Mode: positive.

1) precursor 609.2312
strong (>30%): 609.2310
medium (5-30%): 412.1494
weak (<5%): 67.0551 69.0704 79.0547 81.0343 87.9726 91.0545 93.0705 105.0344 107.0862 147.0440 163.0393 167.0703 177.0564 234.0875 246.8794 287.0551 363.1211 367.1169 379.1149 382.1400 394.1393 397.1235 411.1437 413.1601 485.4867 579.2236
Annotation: C31H38NaO11+; most likely C31H38O11 as [M+Na]+. No structure assigned. Energy setting: 27.5.
Possible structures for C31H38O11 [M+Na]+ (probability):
  COc1cc(C(O)C(CO)Oc2c(OC)cc(C3Oc4c(OC)cc(CCCO)cc4C3CO)cc2OC)ccc1O (14%)
  COc1cc(CC2COC(c3cc(OC)c(OC(CO)C(O)c4ccc(O)c(OC)c4)c(OC)c3)C2CO)ccc1O (12%)
  Baccatin III, CC(=O)OC1C(=O)C2(C)C(O)CC3OCC3(OC(C)=O)C2C(OC(=O)c2ccccc2)C2(O)CC(O)C(C)=C1C2(C)C (5%)
  COC1C(=O)C2(C)C(OC)CC3OCC3(OC(C)=O)C2C(OC(=O)c2ccccc2)C2(O)C(O)C(=O)C(C)=C1C2(C)C (4%)
  CC(=O)OC1C(=O)C2(C)C(O)CC3OCC3(OC(C)=O)C2C(OC(=O)c2ccccc2)C2(O)CC2(C)C1=C(C)C(C)O (3%)
  none of these (62%)
Peaks:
  67.0551 C5H7+
  69.0704 C5H9+
  79.0547 C6H7+
  81.0343 C5H5O+
  91.0545 C7H7+
  93.0705 C7H9+
  105.0344 C7H5O+
  107.0862 C8H11+
  147.0440 C9H7O2+
  163.0393 C9H7O3+
  167.0703 C9H11O3+
  287.0551 C15H11O6+
  363.1211 C20H20NaO5+
  367.1169 C19H20NaO6+
  379.1149 C20H20NaO6+
  382.1400 C20H23NaO6+•
  394.1393 C21H23NaO6+•
  411.1437 C23H23O7+
  412.1494 C21H25NaO7+•
  413.1601 C23H25O7+
  609.2310 C31H38NaO11+ (precursor)

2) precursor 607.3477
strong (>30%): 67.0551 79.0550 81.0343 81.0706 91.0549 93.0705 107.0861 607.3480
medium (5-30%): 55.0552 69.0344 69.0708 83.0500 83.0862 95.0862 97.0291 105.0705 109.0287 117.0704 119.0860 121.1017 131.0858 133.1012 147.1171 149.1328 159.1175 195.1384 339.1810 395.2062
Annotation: Best ion formula, uncertain: C33H51O10+. Energy setting: 27.5.
Peaks:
  55.0552 C4H7+
  67.0551 C5H7+
  69.0344 C4H5O+
  69.0708 C5H9+
  79.0550 C6H7+
  81.0343 C5H5O+
  81.0706 C6H9+
  83.0500 C5H7O+
  83.0862 C6H11+
  91.0549 C7H7+
  93.0705 C7H9+
  95.0862 C7H11+
  97.0291 C5H5O2+
  105.0705 C8H9+
  107.0861 C8H11+
  109.0287 C6H5O2+
  117.0704 C9H9+
  119.0860 C9H11+
  121.1017 C9H13+
  131.0858 C10H11+
  133.1012 C10H13+
  147.1171 C11H15+
  149.1328 C11H17+
  159.1175 C12H15+
  195.1384 C12H19O2+
  339.1810 C18H27O6+
  395.2062 C21H31O7+
  607.3480 C33H51O10+ (precursor)

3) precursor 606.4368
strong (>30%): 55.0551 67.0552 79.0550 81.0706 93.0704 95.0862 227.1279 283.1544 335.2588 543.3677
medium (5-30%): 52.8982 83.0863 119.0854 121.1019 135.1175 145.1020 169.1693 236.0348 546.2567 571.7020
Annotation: Best ion formula, uncertain: C35H60NO7+. Energy setting: 27.5.
Peaks:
  55.0551 C4H7+
  67.0552 C5H7+
  79.0550 C6H7+
  81.0706 C6H9+
  83.0863 C6H11+
  93.0704 C7H9+
  95.0862 C7H11+
  119.0854 C9H11+
  121.1019 C9H13+
  135.1175 C10H15+
  145.1020 C11H13+
  227.1279 C12H19O4+
  283.1544 C15H23O5+
  335.2588 C21H35O3+
  543.3677 C33H51O6+

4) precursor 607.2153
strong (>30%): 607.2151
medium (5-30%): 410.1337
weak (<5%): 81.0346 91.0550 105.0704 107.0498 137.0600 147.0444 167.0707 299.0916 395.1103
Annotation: C31H36NaO11+; most likely C31H36O11 as [M+Na]+. No structure assigned. Energy setting: 27.5.
Possible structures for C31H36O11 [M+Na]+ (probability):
  buddlenol B, COc1cc(C(O)C(CO)Oc2c(OC)cc(C3Oc4c(OC)cc(C=CCO)cc4C3CO)cc2OC)ccc1O (21%)
  Hedyotol C, COc1cc(C(O)C(CO)Oc2c(OC)cc(C3OCC4C(c5ccc(O)c(OC)c5)OCC34)cc2OC)ccc1O (17%)
  COc1ccc(C(O)C(CO)Oc2c(OC)cc(C3OCC4C(c5ccc(O)c(OC)c5)OCC34)cc2OC)cc1O (4%)
  Ficusesquilignan A, COc1cc(C(O)C(CO)Oc2ccc(C3OCC4C(c5cc(OC)c(O)c(OC)c5)OCC34)cc2OC)ccc1O (4%)
  none of these (54%)
Peaks:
  81.0346 C5H5O+
  91.0550 C7H7+
  105.0704 C8H9+
  107.0498 C7H7O+
  137.0600 C8H9O2+
  147.0444 C9H7O2+
  167.0707 C9H11O3+
  299.0916 C17H15O5+
  395.1103 C20H20NaO7+
  410.1337 C21H23NaO7+•
  607.2151 C31H36NaO11+ (precursor)

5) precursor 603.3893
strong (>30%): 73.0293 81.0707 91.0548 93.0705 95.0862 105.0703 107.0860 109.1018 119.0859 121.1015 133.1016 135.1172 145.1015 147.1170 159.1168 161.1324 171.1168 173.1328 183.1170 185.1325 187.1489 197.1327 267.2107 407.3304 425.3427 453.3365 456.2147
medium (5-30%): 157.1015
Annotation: Tentative formulas, best first: C35H55O8+ (85% of fragment height). The first would be C35H54O8 as [M+H]+. Assuming C35H55O8+: fragment formulas: 453.3365 C30H45O3+, 425.3427 C29H45O2+, 407.3304 C29H43O+, 267.2107 C20H27+, 197.1327 C15H17+, 187.1489 C14H19+, 185.1325 C14H17+, 183.1170 C14H15+, 173.1328 C13H17+, 171.1168 C13H15+, 161.1324 C12H17+, 159.1168 C12H15+, 157.1015 C12H13+, 147.1170 C11H15+, 145.1015 C11H13+, 135.1172 C10H15+, 133.1016 C10H13+, 121.1015 C9H13+, 119.0859 C9H11+, 109.1018 C8H13+, 107.0860 C8H11+, 105.0703 C8H9+, 95.0862 C7H11+, 93.0705 C7H9+, 91.0548 C7H7+, 81.0707 C6H9+, 73.0293 C3H5O2+. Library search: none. Energy setting: 27.5.

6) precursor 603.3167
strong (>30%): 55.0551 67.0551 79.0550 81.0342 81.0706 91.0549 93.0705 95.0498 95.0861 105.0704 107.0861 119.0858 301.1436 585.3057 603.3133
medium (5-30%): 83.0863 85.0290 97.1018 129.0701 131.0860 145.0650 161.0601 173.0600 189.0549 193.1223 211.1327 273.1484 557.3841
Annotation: Mass differences fit H2O to 585.3057. Small ions: 131.0860 C10H11+, 129.0701 C10H9+, 119.0858 C9H11+, 107.0861 C8H11+, 105.0704 C8H9+, 97.1018 C7H13+, 95.0861 C7H11+, 95.0498 C6H7O+, 93.0705 C7H9+, 91.0549 C7H7+, 85.0290 C4H5O2+. Formula: undetermined. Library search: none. Energy setting: 27.5.

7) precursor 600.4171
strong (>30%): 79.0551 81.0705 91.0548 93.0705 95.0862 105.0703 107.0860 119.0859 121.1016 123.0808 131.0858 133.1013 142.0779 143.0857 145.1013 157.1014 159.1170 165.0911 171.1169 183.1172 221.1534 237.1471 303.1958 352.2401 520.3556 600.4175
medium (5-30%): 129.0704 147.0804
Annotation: Small ions: 171.1169 C13H15+, 159.1170 C12H15+, 157.1014 C12H13+, 145.1013 C11H13+, 143.0857 C11H11+, 133.1013 C10H13+, 131.0858 C10H11+, 129.0704 C10H9+, 123.0808 C8H11O+, 121.1016 C9H13+, 119.0859 C9H11+, 107.0860 C8H11+, 105.0703 C8H9+, 95.0862 C7H11+, 93.0705 C7H9+, 91.0548 C7H7+, 81.0705 C6H9+. Tentative formulas, best first: C36H59NO4P+ (100% of fragment height). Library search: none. Energy setting: 27.5.

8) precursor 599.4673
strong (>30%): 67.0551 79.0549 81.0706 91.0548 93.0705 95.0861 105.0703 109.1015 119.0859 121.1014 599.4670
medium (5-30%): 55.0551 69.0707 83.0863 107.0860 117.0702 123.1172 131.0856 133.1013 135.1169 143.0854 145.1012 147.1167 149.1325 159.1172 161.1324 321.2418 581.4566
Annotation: Best ion formula, uncertain: C38H63O5+. Energy setting: 27.5.
Peaks:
  55.0551 C4H7+
  67.0551 C5H7+
  69.0707 C5H9+
  79.0549 C6H7+
  81.0706 C6H9+
  83.0863 C6H11+
  91.0548 C7H7+
  93.0705 C7H9+
  95.0861 C7H11+
  105.0703 C8H9+
  107.0860 C8H11+
  109.1015 C8H13+
  117.0702 C9H9+
  119.0859 C9H11+
  121.1014 C9H13+
  123.1172 C9H15+
  131.0856 C10H11+
  133.1013 C10H13+
  135.1169 C10H15+
  143.0854 C11H11+
  145.1012 C11H13+
  147.1167 C11H15+
  149.1325 C11H17+
  159.1172 C12H15+
  161.1324 C12H17+
  581.4566 C38H61O4+
  599.4670 C38H63O5+ (precursor)

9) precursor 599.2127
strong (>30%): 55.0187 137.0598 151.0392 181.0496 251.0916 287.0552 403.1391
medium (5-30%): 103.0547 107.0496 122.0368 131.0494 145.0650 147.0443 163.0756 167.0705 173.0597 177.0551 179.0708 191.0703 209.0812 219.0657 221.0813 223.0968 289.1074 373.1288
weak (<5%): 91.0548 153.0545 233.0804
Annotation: Best ion formula, uncertain: C31H35O12+. Energy setting: 27.5.
Peaks:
  55.0187 C3H3O+
  91.0548 C7H7+
  103.0547 C8H7+
  107.0496 C7H7O+
  131.0494 C9H7O+
  137.0598 C8H9O2+
  145.0650 C10H9O+
  147.0443 C9H7O2+
  151.0392 C8H7O3+
  153.0545 C8H9O3+
  163.0756 C10H11O2+
  167.0705 C9H11O3+
  173.0597 C11H9O2+
  177.0551 C10H9O3+
  179.0708 C10H11O3+
  181.0496 C9H9O4+
  191.0703 C11H11O3+
  209.0812 C11H13O4+
  219.0657 C12H11O4+
  221.0813 C12H13O4+
  223.0968 C12H15O4+
  233.0804 C13H13O4+
  251.0916 C13H15O5+
  287.0552 C15H11O6+
  289.1074 C16H17O5+
  373.1288 C20H21O7+
  403.1391 C21H23O8+

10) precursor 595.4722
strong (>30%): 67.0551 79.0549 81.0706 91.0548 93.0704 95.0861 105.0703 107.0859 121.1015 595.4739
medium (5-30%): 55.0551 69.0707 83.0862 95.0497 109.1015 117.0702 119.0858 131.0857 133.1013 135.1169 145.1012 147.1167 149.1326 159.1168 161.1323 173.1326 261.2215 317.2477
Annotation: Best ion formula, uncertain: C39H63O4+. Energy setting: 27.5.
Peaks:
  55.0551 C4H7+
  67.0551 C5H7+
  69.0707 C5H9+
  79.0549 C6H7+
  81.0706 C6H9+
  83.0862 C6H11+
  91.0548 C7H7+
  93.0704 C7H9+
  95.0497 C6H7O+
  95.0861 C7H11+
  105.0703 C8H9+
  107.0859 C8H11+
  109.1015 C8H13+
  117.0702 C9H9+
  119.0858 C9H11+
  121.1015 C9H13+
  131.0857 C10H11+
  133.1013 C10H13+
  135.1169 C10H15+
  145.1012 C11H13+
  147.1167 C11H15+
  149.1326 C11H17+
  159.1168 C12H15+
  161.1323 C12H17+
  173.1326 C13H17+
  261.2215 C18H29O+
  317.2477 C21H33O2+
  595.4739 C39H63O4+ (precursor)

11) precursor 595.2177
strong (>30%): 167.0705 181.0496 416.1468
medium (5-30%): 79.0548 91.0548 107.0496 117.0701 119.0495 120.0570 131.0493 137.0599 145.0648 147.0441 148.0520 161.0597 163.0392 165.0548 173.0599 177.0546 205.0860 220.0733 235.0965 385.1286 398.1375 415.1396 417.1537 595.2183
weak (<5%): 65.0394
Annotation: Tentative formulas, best first: C32H35O11+ (100% of fragment height). The first would be C32H34O11 as [M+H]+. Assuming C32H35O11+: fragments: 417.1537 C22H25O8+, 415.1396 C22H23O8+, 385.1286 C21H21O7+, 235.0965 C13H15O4+, 205.0860 C12H13O3+, 181.0496 C9H9O4+, 177.0546 C10H9O3+, 173.0599 C11H9O2+, 167.0705 C9H11O3+, 165.0548 C9H9O3+, 163.0392 C9H7O3+, 161.0597 C10H9O2+, 147.0441 C9H7O2+, 145.0648 C10H9O+, 137.0599 C8H9O2+, 131.0493 C9H7O+, 119.0495 C8H7O+, 117.0701 C9H9+, 107.0496 C7H7O+, 91.0548 C7H7+, 79.0548 C6H7+, 65.0394 C5H5+. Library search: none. Energy setting: 27.5.

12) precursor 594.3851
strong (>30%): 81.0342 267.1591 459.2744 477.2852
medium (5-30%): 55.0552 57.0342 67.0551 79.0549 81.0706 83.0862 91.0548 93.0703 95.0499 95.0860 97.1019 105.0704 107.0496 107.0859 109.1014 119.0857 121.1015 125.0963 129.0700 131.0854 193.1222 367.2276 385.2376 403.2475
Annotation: Small ions: 131.0854 C10H11+, 129.0700 C10H9+, 125.0963 C8H13O+, 121.1015 C9H13+, 119.0857 C9H11+, 109.1014 C8H13+, 107.0859 C8H11+, 107.0496 C7H7O+, 105.0704 C8H9+, 97.1019 C7H13+, 95.0860 C7H11+, 95.0499 C6H7O+, 93.0703 C7H9+, 91.0548 C7H7+, 83.0862 C6H11+, 81.0706 C6H9+. Formula: undetermined. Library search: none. Energy setting: 27.5.

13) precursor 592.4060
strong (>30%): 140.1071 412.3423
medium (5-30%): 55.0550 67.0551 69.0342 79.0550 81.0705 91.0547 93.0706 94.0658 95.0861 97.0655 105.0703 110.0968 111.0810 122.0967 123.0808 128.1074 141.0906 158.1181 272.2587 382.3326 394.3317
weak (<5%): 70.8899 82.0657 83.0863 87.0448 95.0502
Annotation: Probably HexCer 24:1;O4, C30H57NO10, as [M+H]+. Energy setting: 27.5.
Peaks:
  55.0550 C4H7+
  67.0551 C5H7+
  69.0342 C4H5O+
  79.0550 C6H7+
  81.0705 C6H9+
  82.0657 C5H8N+
  87.0448 C4H7O2+
  91.0547 C7H7+
  93.0706 C7H9+
  94.0658 C6H8N+
  95.0861 C7H11+
  97.0655 C6H9O+
  105.0703 C8H9+
  110.0968 C7H12N+
  111.0810 C7H11O+
  122.0967 C8H12N+
  123.0808 C8H11O+
  128.1074 C7H14NO+
  140.1071 C8H14NO+
  141.0906 C8H13O2+
  158.1181 C8H16NO2+
  272.2587 C16H34NO2+
  382.3326 C23H44NO3+
  394.3317 C24H44NO3+
  412.3423 C24H46NO4+

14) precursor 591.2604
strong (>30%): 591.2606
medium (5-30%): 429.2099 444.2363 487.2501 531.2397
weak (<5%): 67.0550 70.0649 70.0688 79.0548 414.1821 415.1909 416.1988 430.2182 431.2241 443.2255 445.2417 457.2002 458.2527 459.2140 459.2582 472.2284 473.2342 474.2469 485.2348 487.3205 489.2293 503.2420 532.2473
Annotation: Best ion formula, uncertain: C35H35N4O5+. Energy setting: 27.5.
Possible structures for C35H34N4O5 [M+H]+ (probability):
  C=CC1=C(C)C2=NC1=CC1=NC(=Cc3[nH]c(c(=C(O)CC(=O)OC)c3C)=CC3=NC(=C2)C(C)=C3CCC(=O)O)C(C=C)=C1C (7%)
  C=Cc1c(C)c2cc3nc(c4c5nc(cc6[nH]c(cc1[nH]2)c(C)c6CC)C(C)=C5C(=O)OC(=O)C4)C1(CC1CC(=O)O)C3C (5%)
  none of these (88%)
Peaks:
  67.0550 C5H7+
  70.0649 C4H8N+
  79.0548 C6H7+
  414.1821 C25H24N3O3+
  415.1909 C27H27O4+
  429.2099 C31H27NO+•
  430.2182 C31H28NO+
  443.2255 C32H29NO+•
  445.2417 C32H31NO+•
  472.2284 C33H30NO2+
  489.2293 C31H29N4O2+
  531.2397 C33H31N4O3+
  532.2473 C33H32N4O3+•
  591.2606 C35H35N4O5+ (precursor)

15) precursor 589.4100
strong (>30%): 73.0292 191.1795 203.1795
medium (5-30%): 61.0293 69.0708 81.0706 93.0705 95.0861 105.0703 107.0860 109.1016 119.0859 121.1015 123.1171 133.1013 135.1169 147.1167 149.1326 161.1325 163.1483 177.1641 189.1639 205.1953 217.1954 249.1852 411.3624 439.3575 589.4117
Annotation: [M+H]+ of C35H56O7; a weak lead is Sanguisorbin B, CC1CCC2(C(=O)O)CCC3(C)C(=CCC4C5(C)CCC(OC6OCC(O)C(O)C6O)C(C)(C)C5CCC43C)C2C1C or something close to it. Likely class: Prenol lipids. Energy setting: 27.5.
Possible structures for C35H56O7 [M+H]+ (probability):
  CC1(C)CCC2(C(=O)O)CCC3(C)C(=CCC4C5(C)CCC(OC6OCC(O)C(O)C6O)C(C)(C)C5CCC43C)C2C1 (13%)
  Sanguisorbin B, CC1CCC2(C(=O)O)CCC3(C)C(=CCC4C5(C)CCC(OC6OCC(O)C(O)C6O)C(C)(C)C5CCC43C)C2C1C (6%)
  none of these (81%)
Peaks:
  61.0293 C2H5O2+
  69.0708 C5H9+
  73.0292 C3H5O2+
  81.0706 C6H9+
  93.0705 C7H9+
  95.0861 C7H11+
  105.0703 C8H9+
  107.0860 C8H11+
  109.1016 C8H13+
  119.0859 C9H11+
  121.1015 C9H13+
  123.1171 C9H15+
  133.1013 C10H13+
  135.1169 C10H15+
  147.1167 C11H15+
  149.1326 C11H17+
  161.1325 C12H17+
  163.1483 C12H19+
  177.1641 C13H21+
  189.1639 C14H21+
  191.1795 C14H23+
  203.1795 C15H23+
  205.1953 C15H25+
  217.1954 C16H25+
  249.1852 C16H25O2+
  411.3624 C29H47O+
  439.3575 C30H47O2+
  589.4117 C35H57O7+ (precursor)

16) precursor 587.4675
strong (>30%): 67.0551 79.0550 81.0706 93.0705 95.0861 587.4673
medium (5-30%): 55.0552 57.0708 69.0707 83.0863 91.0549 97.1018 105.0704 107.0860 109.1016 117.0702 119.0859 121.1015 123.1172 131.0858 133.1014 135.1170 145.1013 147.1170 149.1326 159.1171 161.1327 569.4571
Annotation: Best ion formula, uncertain: C37H63O5+. Energy setting: 27.5.
Peaks:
  55.0552 C4H7+
  57.0708 C4H9+
  67.0551 C5H7+
  69.0707 C5H9+
  79.0550 C6H7+
  81.0706 C6H9+
  83.0863 C6H11+
  91.0549 C7H7+
  93.0705 C7H9+
  95.0861 C7H11+
  97.1018 C7H13+
  105.0704 C8H9+
  107.0860 C8H11+
  109.1016 C8H13+
  117.0702 C9H9+
  119.0859 C9H11+
  121.1015 C9H13+
  123.1172 C9H15+
  131.0858 C10H11+
  133.1014 C10H13+
  135.1170 C10H15+
  145.1013 C11H13+
  147.1170 C11H15+
  149.1326 C11H17+
  159.1171 C12H15+
  161.1327 C12H17+
  569.4571 C37H61O4+
  587.4673 C37H63O5+ (precursor)

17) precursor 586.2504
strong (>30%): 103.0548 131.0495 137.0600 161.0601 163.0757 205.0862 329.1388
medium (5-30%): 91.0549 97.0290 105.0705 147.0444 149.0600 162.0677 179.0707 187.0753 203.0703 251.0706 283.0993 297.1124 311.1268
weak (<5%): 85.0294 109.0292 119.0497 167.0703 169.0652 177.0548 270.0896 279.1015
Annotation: [M+NH4]+ of C27H36O13; a weak lead is COc1cc(C=CCO)ccc1OC(CO)C(OC1OC(CO)C(O)C(O)C1O)c1cc(OC)c(O)c(OC)c1 or something close to it. Energy setting: 27.5.
Possible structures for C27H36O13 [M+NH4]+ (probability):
  COc1cc(C=CCO)ccc1OC(CO)C(OC1OC(CO)C(O)C(O)C1O)c1cc(OC)c(O)c(OC)c1 (32%)
  COc1cc(C=CCO)ccc1OC(CO)C(O)c1cc(OC)c(OC2OC(CO)C(O)C(O)C2O)c(OC)c1 (7%)
  none of these (61%)
Peaks:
  85.0294 C4H5O2+
  91.0549 C7H7+
  97.0290 C5H5O2+
  103.0548 C8H7+
  105.0705 C8H9+
  109.0292 C6H5O2+
  131.0495 C9H7O+
  137.0600 C8H9O2+
  147.0444 C9H7O2+
  149.0600 C9H9O2+
  161.0601 C10H9O2+
  163.0757 C10H11O2+
  167.0703 C9H11O3+
  177.0548 C10H9O3+
  179.0707 C10H11O3+
  187.0753 C12H11O2+
  203.0703 C12H11O3+
  205.0862 C12H13O3+
  251.0706 C16H11O3+
  279.1015 C18H15O3+
  283.0993 C20H13NO+•
  297.1124 C18H17O4+
  329.1388 C19H21O5+

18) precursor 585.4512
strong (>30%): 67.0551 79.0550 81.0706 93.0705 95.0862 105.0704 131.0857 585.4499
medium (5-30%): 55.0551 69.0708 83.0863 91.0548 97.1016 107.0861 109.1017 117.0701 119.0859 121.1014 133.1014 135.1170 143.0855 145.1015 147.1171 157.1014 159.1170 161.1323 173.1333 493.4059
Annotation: Best ion formula, uncertain: C37H61O5+. Energy setting: 27.5.
Peaks:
  55.0551 C4H7+
  67.0551 C5H7+
  69.0708 C5H9+
  79.0550 C6H7+
  81.0706 C6H9+
  83.0863 C6H11+
  91.0548 C7H7+
  93.0705 C7H9+
  95.0862 C7H11+
  97.1016 C7H13+
  105.0704 C8H9+
  107.0861 C8H11+
  109.1017 C8H13+
  117.0701 C9H9+
  119.0859 C9H11+
  121.1014 C9H13+
  131.0857 C10H11+
  133.1014 C10H13+
  135.1170 C10H15+
  143.0855 C11H11+
  145.1015 C11H13+
  147.1171 C11H15+
  157.1014 C12H13+
  159.1170 C12H15+
  161.1323 C12H17+
  173.1333 C13H17+
  493.4059 C34H53O2+
  585.4499 C37H61O5+ (precursor)

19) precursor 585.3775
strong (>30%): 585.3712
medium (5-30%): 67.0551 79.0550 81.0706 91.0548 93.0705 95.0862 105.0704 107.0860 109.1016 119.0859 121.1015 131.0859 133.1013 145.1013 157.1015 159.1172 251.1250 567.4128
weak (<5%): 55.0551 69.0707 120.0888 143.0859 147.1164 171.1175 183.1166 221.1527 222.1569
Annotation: Small ions: 171.1175 C13H15+, 159.1172 C12H15+, 157.1015 C12H13+, 145.1013 C11H13+, 143.0859 C11H11+, 133.1013 C10H13+, 131.0859 C10H11+, 121.1015 C9H13+, 119.0859 C9H11+, 109.1016 C8H13+, 107.0860 C8H11+, 105.0704 C8H9+, 95.0862 C7H11+, 93.0705 C7H9+, 91.0548 C7H7+. Formula: undetermined. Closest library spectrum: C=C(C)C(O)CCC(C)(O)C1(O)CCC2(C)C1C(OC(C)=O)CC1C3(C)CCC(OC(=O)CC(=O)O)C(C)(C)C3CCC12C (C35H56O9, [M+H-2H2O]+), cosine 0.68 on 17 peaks; too weak to name it. Energy setting: 27.5.

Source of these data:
Species named by the depositors: Rosa multiflora
Instrument: Q Exactive
Dataset: Reference metabolome of Rosa multiflora, several tissues, redundant spectra removed
